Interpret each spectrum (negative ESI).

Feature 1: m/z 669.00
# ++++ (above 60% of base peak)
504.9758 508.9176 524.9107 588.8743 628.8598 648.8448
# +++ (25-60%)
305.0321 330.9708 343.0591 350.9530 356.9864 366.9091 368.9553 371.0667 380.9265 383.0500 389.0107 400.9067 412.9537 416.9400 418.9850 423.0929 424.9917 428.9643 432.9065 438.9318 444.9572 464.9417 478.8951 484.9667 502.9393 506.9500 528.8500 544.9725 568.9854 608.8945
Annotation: Reads as inorganic or metal-containing ion. Retention time: 5.6 min. Energy setting: 20.

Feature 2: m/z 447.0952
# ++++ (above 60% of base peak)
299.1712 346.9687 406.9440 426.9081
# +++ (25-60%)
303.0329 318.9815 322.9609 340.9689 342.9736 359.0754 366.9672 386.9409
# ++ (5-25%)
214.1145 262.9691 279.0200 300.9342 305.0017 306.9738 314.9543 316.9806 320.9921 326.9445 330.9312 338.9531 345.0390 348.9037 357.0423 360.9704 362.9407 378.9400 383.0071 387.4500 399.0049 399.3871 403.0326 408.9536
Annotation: Reads as inorganic or metal-containing ion. Retention time: 5.2 min. Energy setting: 20.

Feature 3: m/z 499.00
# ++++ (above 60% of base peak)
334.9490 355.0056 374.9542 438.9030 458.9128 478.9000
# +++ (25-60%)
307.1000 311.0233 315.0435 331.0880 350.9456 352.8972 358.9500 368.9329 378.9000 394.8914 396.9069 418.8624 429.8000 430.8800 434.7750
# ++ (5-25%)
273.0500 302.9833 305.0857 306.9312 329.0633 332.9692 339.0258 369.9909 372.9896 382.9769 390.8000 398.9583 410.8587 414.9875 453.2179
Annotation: Reads as inorganic or metal-containing ion. Retention time: 5.4 min. Energy setting: 20.

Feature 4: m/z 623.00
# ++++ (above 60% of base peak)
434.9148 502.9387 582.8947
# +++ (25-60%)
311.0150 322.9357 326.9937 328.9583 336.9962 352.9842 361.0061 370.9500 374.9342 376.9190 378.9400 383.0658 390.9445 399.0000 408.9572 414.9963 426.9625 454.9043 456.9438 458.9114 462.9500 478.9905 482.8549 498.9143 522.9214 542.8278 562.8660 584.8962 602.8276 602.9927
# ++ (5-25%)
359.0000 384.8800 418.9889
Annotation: Reads as inorganic or metal-containing ion. Retention time: 5.0 min. Energy setting: 20.

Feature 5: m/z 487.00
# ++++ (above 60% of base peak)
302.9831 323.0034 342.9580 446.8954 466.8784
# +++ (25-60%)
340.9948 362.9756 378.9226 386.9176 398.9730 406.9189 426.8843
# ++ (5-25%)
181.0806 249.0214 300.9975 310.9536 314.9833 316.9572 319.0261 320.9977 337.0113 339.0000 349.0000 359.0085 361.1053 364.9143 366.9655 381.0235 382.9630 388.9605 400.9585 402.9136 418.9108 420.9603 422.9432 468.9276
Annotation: Reads as inorganic or metal-containing ion. Retention time: 5.8 min. Energy setting: 20.

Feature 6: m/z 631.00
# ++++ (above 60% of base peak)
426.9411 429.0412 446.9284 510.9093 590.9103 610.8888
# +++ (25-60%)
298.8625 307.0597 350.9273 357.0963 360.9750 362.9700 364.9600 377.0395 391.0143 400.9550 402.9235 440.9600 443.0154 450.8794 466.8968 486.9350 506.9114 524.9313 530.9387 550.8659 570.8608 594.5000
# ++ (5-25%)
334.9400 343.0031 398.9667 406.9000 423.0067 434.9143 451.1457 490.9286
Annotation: Reads as inorganic or metal-containing ion. Retention time: 5.5 min. Energy setting: 20.

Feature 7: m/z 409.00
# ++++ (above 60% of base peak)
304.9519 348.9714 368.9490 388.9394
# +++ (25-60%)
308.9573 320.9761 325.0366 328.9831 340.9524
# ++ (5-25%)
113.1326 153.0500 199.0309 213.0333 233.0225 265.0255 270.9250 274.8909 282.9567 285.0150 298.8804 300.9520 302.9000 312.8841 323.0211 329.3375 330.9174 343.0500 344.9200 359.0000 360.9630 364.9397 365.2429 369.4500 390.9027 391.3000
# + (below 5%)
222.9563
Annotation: Reads as inorganic or metal-containing ion. Retention time: 5.4 min. Energy setting: 20.

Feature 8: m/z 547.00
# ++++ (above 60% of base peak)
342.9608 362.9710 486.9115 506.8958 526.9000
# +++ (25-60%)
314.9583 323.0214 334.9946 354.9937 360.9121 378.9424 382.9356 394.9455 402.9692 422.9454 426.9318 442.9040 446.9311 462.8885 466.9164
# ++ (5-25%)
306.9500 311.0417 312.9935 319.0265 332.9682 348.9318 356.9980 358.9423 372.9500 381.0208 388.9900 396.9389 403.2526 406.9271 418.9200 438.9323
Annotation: Reads as inorganic or metal-containing ion. Retention time: 5.3 min. Energy setting: 20.

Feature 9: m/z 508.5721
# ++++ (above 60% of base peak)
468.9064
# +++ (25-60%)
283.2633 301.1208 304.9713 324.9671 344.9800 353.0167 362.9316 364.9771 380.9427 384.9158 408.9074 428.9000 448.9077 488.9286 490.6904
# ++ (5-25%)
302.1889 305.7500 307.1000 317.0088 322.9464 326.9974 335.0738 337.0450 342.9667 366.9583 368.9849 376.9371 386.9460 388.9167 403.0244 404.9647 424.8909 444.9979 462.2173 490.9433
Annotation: Reads as inorganic or metal-containing ion. Retention time: 5.0 min. Energy setting: 20.

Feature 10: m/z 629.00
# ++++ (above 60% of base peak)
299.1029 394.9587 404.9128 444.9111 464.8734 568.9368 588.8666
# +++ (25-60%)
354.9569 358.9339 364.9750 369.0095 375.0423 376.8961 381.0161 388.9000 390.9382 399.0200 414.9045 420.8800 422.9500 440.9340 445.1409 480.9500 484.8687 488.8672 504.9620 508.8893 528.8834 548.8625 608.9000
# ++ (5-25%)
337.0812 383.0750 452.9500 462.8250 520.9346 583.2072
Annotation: Reads as inorganic or metal-containing ion. Retention time: 5.2 min. Energy setting: 20.

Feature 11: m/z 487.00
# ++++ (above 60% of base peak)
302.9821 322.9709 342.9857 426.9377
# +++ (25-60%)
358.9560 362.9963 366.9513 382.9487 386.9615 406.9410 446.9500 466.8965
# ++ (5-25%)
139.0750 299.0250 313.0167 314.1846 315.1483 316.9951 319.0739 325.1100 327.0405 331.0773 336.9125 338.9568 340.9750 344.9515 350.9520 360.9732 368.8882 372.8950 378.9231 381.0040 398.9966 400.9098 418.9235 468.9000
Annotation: Reads as inorganic or metal-containing ion. Retention time: 5.5 min. Energy setting: 20.

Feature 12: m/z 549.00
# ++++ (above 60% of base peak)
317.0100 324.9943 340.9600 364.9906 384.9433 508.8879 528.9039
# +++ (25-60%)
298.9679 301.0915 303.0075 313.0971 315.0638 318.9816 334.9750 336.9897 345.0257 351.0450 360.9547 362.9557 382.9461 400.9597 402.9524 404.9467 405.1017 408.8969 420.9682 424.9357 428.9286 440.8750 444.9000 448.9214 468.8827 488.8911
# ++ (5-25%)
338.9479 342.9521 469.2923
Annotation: Reads as inorganic or metal-containing ion. Retention time: 5.7 min. Energy setting: 20.

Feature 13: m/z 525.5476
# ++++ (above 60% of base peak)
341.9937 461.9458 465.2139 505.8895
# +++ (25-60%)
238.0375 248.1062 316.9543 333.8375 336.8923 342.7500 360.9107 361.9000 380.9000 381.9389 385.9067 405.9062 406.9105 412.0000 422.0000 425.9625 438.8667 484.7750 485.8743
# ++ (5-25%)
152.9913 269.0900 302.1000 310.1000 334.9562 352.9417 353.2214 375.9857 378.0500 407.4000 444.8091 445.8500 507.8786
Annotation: Reads as inorganic or metal-containing ion. Retention time: 5.6 min. Energy setting: 20.

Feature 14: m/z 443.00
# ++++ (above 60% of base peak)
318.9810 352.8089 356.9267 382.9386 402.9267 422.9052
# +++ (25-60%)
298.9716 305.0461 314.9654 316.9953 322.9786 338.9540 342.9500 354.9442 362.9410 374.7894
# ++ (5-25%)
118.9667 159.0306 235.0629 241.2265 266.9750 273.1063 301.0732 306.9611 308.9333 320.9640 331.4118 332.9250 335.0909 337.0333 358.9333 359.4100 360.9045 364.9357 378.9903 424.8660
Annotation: Reads as inorganic or metal-containing ion. Retention time: 5.7 min. Energy setting: 20.

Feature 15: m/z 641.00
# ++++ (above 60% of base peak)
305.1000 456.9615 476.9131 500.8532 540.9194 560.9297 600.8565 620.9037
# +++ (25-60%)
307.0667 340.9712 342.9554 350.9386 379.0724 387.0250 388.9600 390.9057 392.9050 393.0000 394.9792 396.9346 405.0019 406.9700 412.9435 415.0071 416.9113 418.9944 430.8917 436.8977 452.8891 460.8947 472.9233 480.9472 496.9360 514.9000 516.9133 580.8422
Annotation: Reads as inorganic or metal-containing ion. Retention time: 5.7 min. Energy setting: 20.

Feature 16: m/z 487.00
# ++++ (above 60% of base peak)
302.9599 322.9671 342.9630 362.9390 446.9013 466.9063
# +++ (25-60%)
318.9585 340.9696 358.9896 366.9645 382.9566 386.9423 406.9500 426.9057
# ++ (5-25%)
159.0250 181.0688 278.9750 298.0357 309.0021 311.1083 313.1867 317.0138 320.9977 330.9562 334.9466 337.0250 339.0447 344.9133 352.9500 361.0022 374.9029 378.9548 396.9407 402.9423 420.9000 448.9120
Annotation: Reads as inorganic or metal-containing ion. Retention time: 5.1 min. Energy setting: 20.

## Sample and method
Organism or sample type: Mus musculus
Acquired on: ABI Sciex 5500 QTrap
Preparation in this study: Lens homogenized in PBS, chloroform/methanol extraction with NaCl phase separation, dried organic phase reconstituted in chloroform/methanol; reversed-phase C18 LC, negative mode on ABI Sciex 5500 QTrap (EMS with IDA, precursor scans).
Study design: Lipidomics of mouse embryonic lenses at E18.5 comparing Gpx4 knockout with wild type to test how GPX4 loss affects phospholipids and oxidized phospholipids. Four pooled lens samples per genotype were each acquired with three scan types.
Method: precursor scan 283, negative mode, C18
Time: embryonic day 18.5
Genotype: wild type
Material: embryonic eye lens
Study: Deficiency in glutathione peroxidase 4 (GPX4) results in abnormal lens development and newborn cataract
Repository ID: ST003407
